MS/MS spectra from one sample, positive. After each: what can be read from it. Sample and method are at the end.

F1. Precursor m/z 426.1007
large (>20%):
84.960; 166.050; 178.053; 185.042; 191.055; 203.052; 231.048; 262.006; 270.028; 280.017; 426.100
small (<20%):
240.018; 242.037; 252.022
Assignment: Likely formula C16H21NO11 ([M+Na]+, ion C16H21NNaO11+). Class: Organooxygen compounds. This scan alone may not settle the call. It comes off at 126 s.
Ranked candidates for C16H21NO11 [M+Na]+: COc1ccc2c(c1OC)OC(OC1OC(CO)C(O)C(O)C1O)C(=O)N2O, p=42%; COc1ccc2c(c1)OC(O)(C1(O)C(O)OC(CO)C(O)C1O)C(=O)N2OC, p=4%; COc1cc2c(cc1OC)N(O)C(=O)C(OC1OC(CO)C(O)C(O)C1O)O2 (in silico), p=3%; COc1c(CO)ccc2c1OC(OC1OC(CO)C(O)C(O)C1O)C(=O)N2O, p=3%; something else, p=48%

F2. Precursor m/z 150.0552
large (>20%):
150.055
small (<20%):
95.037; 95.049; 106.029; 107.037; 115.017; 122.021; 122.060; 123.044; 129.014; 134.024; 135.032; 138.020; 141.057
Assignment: Precursor loses HCN to 123.044, CO to 122.060, H2O + NH3 to 115.017. Fragment formulas: 134.024 C7H4NO2+, 123.044 C7H7O2+, 122.060 C7H8NO+, 106.029 C6H4NO+, 95.049 C6H7O+. Likely formula C8H7NO2 ([M+H]+, ion C8H8NO2+). It comes off at 126 s.

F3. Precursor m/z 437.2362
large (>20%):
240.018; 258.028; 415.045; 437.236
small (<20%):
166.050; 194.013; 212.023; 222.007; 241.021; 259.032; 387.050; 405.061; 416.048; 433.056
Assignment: Tentative composition C18H38NaO10+. Another ion of the same compound would help confirm this. It comes off at 127 s.

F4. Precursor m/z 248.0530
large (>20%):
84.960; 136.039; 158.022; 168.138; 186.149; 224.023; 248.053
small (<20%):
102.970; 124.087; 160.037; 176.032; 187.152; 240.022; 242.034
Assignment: Fragment formulas: 158.022 C7H5NNaO2+, 136.039 C7H6NO2+. Likely formula C10H11NO5 ([M+Na]+, ion C10H11NNaO5+). Some main peaks are unassigned, so the spectrum may be mixed. It comes off at 129 s.

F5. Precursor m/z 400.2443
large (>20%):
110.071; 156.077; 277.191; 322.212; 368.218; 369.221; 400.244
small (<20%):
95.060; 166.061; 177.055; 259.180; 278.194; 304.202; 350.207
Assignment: Precursor loses CH4O to 368.218. Fragment formulas: 368.218 C18H30N3O5+, 322.212 C17H28N3O3+, 277.191 C16H25N2O2+, 110.071 C5H8N3+. Tentative composition C19H34N3O6+. It comes off at 131 s.

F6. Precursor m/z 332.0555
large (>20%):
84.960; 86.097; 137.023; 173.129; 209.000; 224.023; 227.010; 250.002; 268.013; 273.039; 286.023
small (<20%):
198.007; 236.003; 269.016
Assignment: Likely metal adduct ion. It comes off at 132 s.

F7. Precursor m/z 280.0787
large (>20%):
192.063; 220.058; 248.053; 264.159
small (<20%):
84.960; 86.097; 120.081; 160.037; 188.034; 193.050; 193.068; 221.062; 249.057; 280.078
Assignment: Precursor loses CH4O to 248.053, C2H4O2 to 220.058. By mass alone: 120.081 C8H10N+, 86.097 C5H12N+. Formula candidates: C9H18N3O3S2+, score 0.10. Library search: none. It comes off at 132 s.

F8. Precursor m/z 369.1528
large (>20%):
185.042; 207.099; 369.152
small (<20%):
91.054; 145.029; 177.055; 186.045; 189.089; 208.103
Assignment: Precursor loses C6H10O5 to 207.099. Main product ions: 207.099 C10H16NaO3+, 185.042 C6H10NaO5+, 177.055 C10H9O3+. Likely formula C16H26O8 ([M+Na]+, ion C16H26NaO8+). It comes off at 132 s.

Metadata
Sample origin: Zea mays with Bacillus subtilis
MS platform: Q-Exactive
Preparation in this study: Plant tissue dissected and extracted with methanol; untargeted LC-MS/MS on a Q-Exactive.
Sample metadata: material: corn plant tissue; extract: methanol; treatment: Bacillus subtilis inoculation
Dataset: Corn-Bacillus Interaction V
